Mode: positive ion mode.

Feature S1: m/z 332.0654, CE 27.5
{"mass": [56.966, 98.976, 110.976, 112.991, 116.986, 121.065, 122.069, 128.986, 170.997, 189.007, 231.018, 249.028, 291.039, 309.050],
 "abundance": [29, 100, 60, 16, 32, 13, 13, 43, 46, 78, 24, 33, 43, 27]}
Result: Neutral losses: C8H13NO5 to 128.986. Small ions: 121.065 C8H9O+. No confident formula. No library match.

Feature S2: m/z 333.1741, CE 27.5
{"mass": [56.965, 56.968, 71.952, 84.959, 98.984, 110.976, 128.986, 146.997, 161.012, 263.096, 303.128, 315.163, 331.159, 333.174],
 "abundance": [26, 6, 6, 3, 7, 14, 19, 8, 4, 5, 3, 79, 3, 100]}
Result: Probably not a sample metabolite as such: calcium adduct ion, CaC18H29O3+. Confidence 0.52.

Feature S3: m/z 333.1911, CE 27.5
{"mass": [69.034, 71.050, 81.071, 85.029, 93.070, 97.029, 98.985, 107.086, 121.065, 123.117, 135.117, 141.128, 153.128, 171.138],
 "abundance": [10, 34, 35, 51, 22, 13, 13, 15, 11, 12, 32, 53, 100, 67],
 "ann": ["C4H5O+", "C4H7O+", "C6H9+", "C4H5O2+", "C7H9+", "C5H5O2+", "", "C8H11+", "C8H9O+", "C9H15+", "C10H15+", "C9H17O+", "C10H17O+", "C10H19O2+"]}
Result: Ion C16H29O7+, likely [M+H]+ of C16H28O7; structure open. Confidence 0.86.

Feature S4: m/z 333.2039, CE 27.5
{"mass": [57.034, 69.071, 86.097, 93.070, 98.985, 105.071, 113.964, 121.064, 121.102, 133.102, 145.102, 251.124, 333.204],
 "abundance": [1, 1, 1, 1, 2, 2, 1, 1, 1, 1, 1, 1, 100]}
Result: Small ions: 133.102 C10H13+, 121.102 C9H13+, 105.071 C8H9+, 93.070 C7H9+, 86.097 C5H12N+. No confident formula. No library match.

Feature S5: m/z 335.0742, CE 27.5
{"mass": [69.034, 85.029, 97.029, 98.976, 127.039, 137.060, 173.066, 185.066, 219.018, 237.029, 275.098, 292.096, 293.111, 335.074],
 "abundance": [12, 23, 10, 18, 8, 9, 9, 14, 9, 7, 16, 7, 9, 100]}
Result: Small ions: 127.039 C6H7O3+, 97.029 C5H5O2+, 85.029 C4H5O2+. No confident formula. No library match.

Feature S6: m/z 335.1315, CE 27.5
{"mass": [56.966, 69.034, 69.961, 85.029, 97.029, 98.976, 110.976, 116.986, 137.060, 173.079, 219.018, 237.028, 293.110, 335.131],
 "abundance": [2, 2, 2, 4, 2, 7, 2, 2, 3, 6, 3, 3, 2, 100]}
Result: Neutral losses: C6H10O5 to 173.079. Small ions: 97.029 C5H5O2+. No confident formula. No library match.

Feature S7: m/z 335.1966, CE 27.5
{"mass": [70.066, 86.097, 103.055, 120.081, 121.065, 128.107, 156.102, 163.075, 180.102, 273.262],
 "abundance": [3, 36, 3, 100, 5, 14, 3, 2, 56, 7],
 "ann": ["", "C5H12N+", "", "C8H10N+", "C8H9O+", "C7H14NO+", "", "", "C10H14NO2+", ""]}
Result: Tentatively COC(=O)C(Cc1ccccc1)NC(=O)C(CC(C)C)NC(C)=O or a related isomer (C18H26N2O4, [M+H]+). Likely class: Carboxylic acids and derivatives. Confidence 0.63.
Candidates for C18H26N2O4 [M+H]+, with the chance of each: COC(=O)C(Cc1ccccc1)NC(=O)C(CC(C)C)NC(C)=O, p=0.63; other, p=0.37

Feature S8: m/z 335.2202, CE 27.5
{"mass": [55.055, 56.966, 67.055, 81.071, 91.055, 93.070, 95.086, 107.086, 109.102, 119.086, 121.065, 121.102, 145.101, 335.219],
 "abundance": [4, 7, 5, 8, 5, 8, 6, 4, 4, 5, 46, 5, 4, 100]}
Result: Small ions: 145.101 C11H13+, 121.102 C9H13+, 121.065 C8H9O+, 119.086 C9H11+, 109.102 C8H13+, 107.086 C8H11+, 95.086 C7H11+, 93.070 C7H9+, 91.055 C7H7+. No confident formula. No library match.

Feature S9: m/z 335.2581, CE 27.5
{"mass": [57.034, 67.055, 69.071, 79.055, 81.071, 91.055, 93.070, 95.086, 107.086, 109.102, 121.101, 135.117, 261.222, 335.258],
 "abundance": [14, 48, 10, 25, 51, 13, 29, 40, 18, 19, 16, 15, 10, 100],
 "ann": ["C3H5O+", "C5H7+", "C5H9+", "C6H7+", "C6H9+", "C7H7+", "C7H9+", "C7H11+", "C8H11+", "C8H13+", "C9H13+", "C10H15+", "C18H29O+ (loss of C3H6O2)", "C21H35O3+ precursor"]}
Result: A weak lead: MG 18:3, C21H36O4, [M+H-H2O]+. Confidence 0.60.

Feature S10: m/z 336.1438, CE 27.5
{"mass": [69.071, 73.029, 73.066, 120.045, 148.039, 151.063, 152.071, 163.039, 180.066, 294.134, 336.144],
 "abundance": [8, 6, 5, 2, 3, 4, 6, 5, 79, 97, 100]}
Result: Neutral losses: C2H2O to 294.134. Formula candidates: C17H22NO6+ (75% of fragment height). Under C17H22NO6+: assigned ions: 294.134 C15H20NO5+, 180.066 C9H10NO3+, 163.039 C9H7O3+, 152.071 C8H10NO2+, 73.066 C4H9O+, 73.029 C3H5O2+, 69.071 C5H9+. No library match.

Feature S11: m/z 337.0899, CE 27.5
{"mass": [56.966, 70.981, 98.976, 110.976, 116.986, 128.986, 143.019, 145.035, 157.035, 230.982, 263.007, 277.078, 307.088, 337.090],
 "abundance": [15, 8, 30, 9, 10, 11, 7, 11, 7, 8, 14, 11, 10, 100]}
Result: No confident formula. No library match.

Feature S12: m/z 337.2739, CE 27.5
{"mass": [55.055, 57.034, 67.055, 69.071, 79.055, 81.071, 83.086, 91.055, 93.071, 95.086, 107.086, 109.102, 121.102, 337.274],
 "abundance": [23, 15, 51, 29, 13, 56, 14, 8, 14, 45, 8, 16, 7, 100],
 "ann": ["C4H7+", "C3H5O+", "C5H7+", "C5H9+", "C6H7+", "C6H9+", "C6H11+", "C7H7+", "C7H9+", "C7H11+", "C8H11+", "C8H13+", "C9H13+", "C21H37O3+ precursor"]}
Result: Probably MG 18:2, C21H38O4, as [M+H-H2O]+. Confidence 0.70.

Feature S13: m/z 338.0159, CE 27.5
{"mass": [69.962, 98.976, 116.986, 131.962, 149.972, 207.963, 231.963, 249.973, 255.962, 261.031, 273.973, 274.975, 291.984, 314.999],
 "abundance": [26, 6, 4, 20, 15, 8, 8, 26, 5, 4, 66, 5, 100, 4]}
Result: Likely inorganic or metal-containing ion. Confidence 0.80.

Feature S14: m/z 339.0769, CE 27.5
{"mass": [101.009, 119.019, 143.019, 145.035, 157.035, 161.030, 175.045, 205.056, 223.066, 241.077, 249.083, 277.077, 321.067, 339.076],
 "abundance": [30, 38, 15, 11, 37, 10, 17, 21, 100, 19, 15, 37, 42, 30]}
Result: Neutral losses: H2O to 321.067. No confident formula. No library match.

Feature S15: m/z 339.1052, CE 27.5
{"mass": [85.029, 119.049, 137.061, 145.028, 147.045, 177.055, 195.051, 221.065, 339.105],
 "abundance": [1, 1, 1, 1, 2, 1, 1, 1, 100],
 "ann": ["C4H5O2+", "C8H7O+", "C8H9O2+", "C9H5O2+", "C9H7O2+", "C10H9O3+", "C6H11O7+", "C8H13O7+", "C14H20NaO8+ precursor"]}
Result: Ion formula probably C14H20NaO8+. Confidence 0.51.
Candidates for C14H20O8 [M+Na]+, with the chance of each: Hydroxytyrosol 1-O-glucoside, OCC1OC(OCCc2ccc(O)c(O)c2)C(O)C(O)C1O, p=0.49; other, p=0.51

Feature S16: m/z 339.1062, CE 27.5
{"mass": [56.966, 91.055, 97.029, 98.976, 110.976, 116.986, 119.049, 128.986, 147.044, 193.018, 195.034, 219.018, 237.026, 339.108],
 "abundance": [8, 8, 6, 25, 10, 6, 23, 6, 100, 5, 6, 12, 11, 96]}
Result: Small ions: 97.029 C5H5O2+, 91.055 C7H7+. No confident formula. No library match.

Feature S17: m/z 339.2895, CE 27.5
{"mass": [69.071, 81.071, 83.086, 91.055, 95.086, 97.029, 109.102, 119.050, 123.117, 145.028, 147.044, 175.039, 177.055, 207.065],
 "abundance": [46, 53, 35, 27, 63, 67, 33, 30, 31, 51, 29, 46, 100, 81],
 "ann": ["C5H9+", "C6H9+", "C6H11+", "C7H7+", "C7H11+", "C5H5O2+", "C8H13+", "C8H7O+", "C9H15+", "", "", "", "", ""]}
Result: The ion is C21H39O3+. Confidence 0.98.

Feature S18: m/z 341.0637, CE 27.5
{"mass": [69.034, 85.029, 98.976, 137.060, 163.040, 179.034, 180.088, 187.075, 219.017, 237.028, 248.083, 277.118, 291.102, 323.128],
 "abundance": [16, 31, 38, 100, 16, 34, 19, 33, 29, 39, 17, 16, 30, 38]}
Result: Small ions: 85.029 C4H5O2+. No confident formula. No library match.

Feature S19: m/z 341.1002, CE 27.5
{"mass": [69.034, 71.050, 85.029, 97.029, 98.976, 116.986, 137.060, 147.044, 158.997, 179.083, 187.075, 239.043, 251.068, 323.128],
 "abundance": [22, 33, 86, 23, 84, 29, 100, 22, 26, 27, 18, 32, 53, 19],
 "ann": ["C4H5O+", "C4H7O+", "C4H5O2+", "C5H5O2+", "", "", "C8H9O2+", "C9H7O2+", "", "", "C12H11O2+", "", "C14H12NaO3+ (loss of C3H6O3)", ""]}
Result: Ion formula probably C17H18NaO6+. Confidence 0.59.

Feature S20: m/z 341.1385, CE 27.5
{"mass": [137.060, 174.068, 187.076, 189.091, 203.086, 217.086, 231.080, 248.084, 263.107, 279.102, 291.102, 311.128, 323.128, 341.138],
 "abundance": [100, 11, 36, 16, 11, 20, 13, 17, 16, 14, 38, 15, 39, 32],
 "ann": ["C8H9O2+", "C11H10O2+•", "C12H11O2+", "C12H13O2+", "C16H11+", "C13H13O3+", "C17H11O+", "C17H12O2+•", "C18H15O2+ (loss of C2H6O3)", "C18H15O3+ (loss of C2H6O2)", "C19H15O3+ (loss of CH6O2)", "C19H19O4+ (loss of CH2O)", "C20H19O4+ (loss of H2O)", "C20H21O5+ precursor"]}
Result: [M+H-H2O]+ of C20H22O6, probably pinoresinol, COc1cc(C2OCC3C(c4ccc(O)c(OC)c4)OCC23)ccc1O. Confidence 0.71.
Candidates for C20H22O6 [M+H-H2O]+, with the chance of each: pinoresinol, COc1cc(C2OCC3C(c4ccc(O)c(OC)c4)OCC23)ccc1O, p=0.71; COc1cc(C2c3cc(O)c(OC)cc3CC3C(O)OCC23)ccc1O, p=0.08; COc1cc(C2c3cc(O)c(OC)cc3C(O)C3COCC23)ccc1O, p=0.07; other, p=0.14

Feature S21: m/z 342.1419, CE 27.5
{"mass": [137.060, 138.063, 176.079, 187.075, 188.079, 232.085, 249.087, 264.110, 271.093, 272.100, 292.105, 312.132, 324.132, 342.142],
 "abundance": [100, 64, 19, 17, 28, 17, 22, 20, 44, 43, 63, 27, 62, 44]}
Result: Neutral losses: H2O to 324.132, CH2O to 312.132. No confident formula. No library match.

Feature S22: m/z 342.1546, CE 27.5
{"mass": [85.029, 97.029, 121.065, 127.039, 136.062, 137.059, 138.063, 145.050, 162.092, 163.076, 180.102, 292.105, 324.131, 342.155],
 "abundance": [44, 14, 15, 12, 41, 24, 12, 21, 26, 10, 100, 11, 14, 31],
 "ann": ["C4H5O2+", "C5H5O2+", "C8H9O+", "C6H7O3+", "", "C8H9O2+", "", "C6H9O4+", "C10H12NO+", "C10H11O2+", "C10H14NO2+", "", "", "C16H24NO7+ precursor"]}
Result: Ion C16H24NO7+, likely [M+H]+ of C16H23NO7; structure open. Confidence 0.81.
Candidates for C16H23NO7 [M+H]+, with the chance of each: CC(=O)NCCc1ccc(OC2OC(CO)C(O)C(O)C2O)cc1, p=0.31; CC1c2cc(O)c(O)cc2CCN1C1(CO)OCC(O)C(O)C1O, p=0.04; other, p=0.65

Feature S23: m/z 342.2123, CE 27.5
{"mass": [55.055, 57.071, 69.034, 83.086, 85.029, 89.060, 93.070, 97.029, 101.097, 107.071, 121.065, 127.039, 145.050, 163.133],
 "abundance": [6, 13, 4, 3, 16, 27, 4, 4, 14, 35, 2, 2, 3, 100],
 "ann": ["C4H7+", "C4H9+", "", "", "C4H5O2+", "C4H9O2+", "", "", "C6H13O+", "C4H11O3+", "", "", "", "C8H19O3+"]}
Result: Likely CCCCOCCOCCOC1OC(CO)C(O)C(O)C1O or a close isomer (C14H28O8, [M+NH4]+). Confidence 0.73.
Candidates for C14H28O8 [M+NH4]+, with the chance of each: CCCCOCCOCCOC1OC(CO)C(O)C(O)C1O, p=0.73; other, p=0.27

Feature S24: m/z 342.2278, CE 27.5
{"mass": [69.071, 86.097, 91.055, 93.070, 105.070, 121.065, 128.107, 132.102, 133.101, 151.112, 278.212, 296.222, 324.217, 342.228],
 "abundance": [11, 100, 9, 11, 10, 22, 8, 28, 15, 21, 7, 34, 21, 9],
 "ann": ["C5H9+", "C5H12N+", "C7H7+", "C7H9+", "C8H9+", "C8H9O+", "C7H14NO+", "C6H14NO2+", "C10H13+", "C10H15O+", "C17H28NO2+ (loss of CH2O2 + H2O)", "C17H30NO3+ (loss of CH2O2)", "C18H30NO4+ (loss of H2O)", "C18H32NO5+ precursor"]}
Result: Tentatively CCC(C)C(NC(=O)CC1CCC(=O)C1CCCCCO)C(=O)O or a related isomer (C18H31NO5, [M+H]+). Likely class: Carboxylic acids and derivatives. Confidence 0.51.
Candidates for C18H31NO5 [M+H]+, with the chance of each: CCC(C)C(NC(=O)CC1CCC(=O)C1CCCCCO)C(=O)O, p=0.36; other, p=0.64

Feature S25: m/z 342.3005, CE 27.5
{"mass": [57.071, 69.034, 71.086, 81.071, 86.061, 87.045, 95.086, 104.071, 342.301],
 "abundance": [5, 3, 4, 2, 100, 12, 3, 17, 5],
 "ann": ["C4H9+", "", "", "", "C4H8NO+", "C4H7O2+", "", "C4H10NO2+", "C20H40NO3+ precursor"]}
Result: Tentatively GABA-C16:0, CCCCCCCCCCCCCCCC(=O)NCCCC(=O)O or a related isomer (C20H39NO3, [M+H]+). Confidence 0.69.
Candidates for C20H39NO3 [M+H]+, with the chance of each: GABA-C16:0, CCCCCCCCCCCCCCCC(=O)NCCCC(=O)O, p=0.69; other, p=0.31

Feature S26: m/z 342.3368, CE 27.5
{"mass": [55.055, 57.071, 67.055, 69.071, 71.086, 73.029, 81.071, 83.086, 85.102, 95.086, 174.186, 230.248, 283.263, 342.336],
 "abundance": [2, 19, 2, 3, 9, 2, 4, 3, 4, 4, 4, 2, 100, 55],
 "ann": ["", "C4H9+", "", "", "C5H11+", "", "", "", "C6H13+", "C7H11+", "", "", "C18H35O2+ (loss of C3H9N)", "C21H44NO2+ precursor"]}
Result: Likely hexadecanoylcholine, CCCCCCCCCCCCCCCC(=O)OCC[N+](C)(C)C or a close isomer (C21H44NO2, [M]+). Confidence 0.71.
Candidates for C21H44NO2 [M]+, with the chance of each: hexadecanoylcholine, CCCCCCCCCCCCCCCC(=O)OCC[N+](C)(C)C, p=0.71; other, p=0.29

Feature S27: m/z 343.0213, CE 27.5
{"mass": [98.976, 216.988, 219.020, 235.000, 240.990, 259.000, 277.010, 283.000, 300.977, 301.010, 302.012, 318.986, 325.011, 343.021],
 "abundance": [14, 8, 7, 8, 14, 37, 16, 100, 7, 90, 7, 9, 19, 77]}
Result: Likely metal adduct ion. Confidence 0.54.

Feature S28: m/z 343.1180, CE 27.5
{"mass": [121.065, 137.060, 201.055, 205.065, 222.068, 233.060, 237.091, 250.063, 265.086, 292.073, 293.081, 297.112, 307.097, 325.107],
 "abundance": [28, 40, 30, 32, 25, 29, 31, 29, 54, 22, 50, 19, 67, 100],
 "ann": ["C8H9O+", "C8H9O2+", "C12H9O3+", "C15H9O+", "C15H10O2+•", "C16H9O2+", "C16H13O2+", "C16H10O3+•", "C17H13O3+ (loss of C2H6O3)", "C18H12O4+•", "C18H13O4+ (loss of CH6O2)", "C18H17O4+ (loss of CH2O2)", "C19H15O4+ (loss of 2 H2O)", "C19H17O5+ (loss of H2O)"]}
Result: Tentatively Decarboxylated 8,5'-diferulic acid, COc1cc(C=Cc2cc(C=CC(=O)O)cc(OC)c2O)ccc1O or a related isomer (C19H18O6, [M+H]+). Confidence 0.54.
Candidates for C19H18O6 [M+H]+, with the chance of each: Decarboxylated 8,5'-diferulic acid, COc1cc(C=Cc2cc(C=CC(=O)O)cc(OC)c2O)ccc1O, p=0.08; COc1cc(C=Cc2cc(O)c(OC)cc2C=CC(=O)O)ccc1O, p=0.08; other, p=0.84

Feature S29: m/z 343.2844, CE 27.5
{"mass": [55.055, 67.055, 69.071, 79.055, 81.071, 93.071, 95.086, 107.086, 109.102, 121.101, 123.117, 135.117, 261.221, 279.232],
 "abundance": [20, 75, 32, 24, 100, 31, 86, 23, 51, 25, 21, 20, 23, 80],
 "ann": ["C4H7+", "C5H7+", "C5H9+", "C6H7+", "C6H9+", "C7H9+", "C7H11+", "C8H11+", "C8H13+", "C9H13+", "C9H15+", "C10H15+", "C18H29O+ (loss of C2H10O3)", "C18H31O2+ (loss of C2H8O2)"]}
Result: Ion C20H39O4+, likely [M+H]+ of C20H38O4; structure open. Confidence 0.78.

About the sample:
Species named by the depositors: Osmanthus fragrans
Mass spectrometer: Q Exactive
Dataset: Reference metabolome of Osmanthus fragrans, several tissues, redundant spectra removed
